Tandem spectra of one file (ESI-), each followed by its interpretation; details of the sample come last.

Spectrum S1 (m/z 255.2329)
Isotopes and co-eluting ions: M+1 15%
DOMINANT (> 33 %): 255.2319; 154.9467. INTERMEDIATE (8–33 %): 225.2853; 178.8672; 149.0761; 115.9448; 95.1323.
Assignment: Ion formula probably C16H31O2-. Some main peaks are unassigned, so the spectrum may be mixed. tR 15.0 min. Energy setting: 35.

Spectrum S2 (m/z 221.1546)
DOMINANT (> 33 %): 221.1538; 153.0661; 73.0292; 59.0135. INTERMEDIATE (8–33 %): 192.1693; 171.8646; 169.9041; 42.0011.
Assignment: Ion C14H21O2-, likely [M-H]- of C14H22O2; structure open. tR 15.0 min. Energy setting: 35.

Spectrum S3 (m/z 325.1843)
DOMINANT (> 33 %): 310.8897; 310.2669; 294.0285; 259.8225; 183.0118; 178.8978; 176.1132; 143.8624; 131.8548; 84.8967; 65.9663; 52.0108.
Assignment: Ion formula C18H29O3S-; adduct and structure open. A better scan would help confirm this. Some main peaks are unassigned, so the spectrum may be mixed. tR 15.0 min. Energy setting: 35.

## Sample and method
Organism: Homo sapiens
Mass spectrometer: Thermo Orbitrap Fusion Lumos Tribrid
Method: HILIC negative
Treatment: CD19 CAR T cell therapy
Time: day 28 after CAR T infusion
Clinical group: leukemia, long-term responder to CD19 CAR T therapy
Material: bone marrow serum
Run details: outcome: Long-term responders
Project: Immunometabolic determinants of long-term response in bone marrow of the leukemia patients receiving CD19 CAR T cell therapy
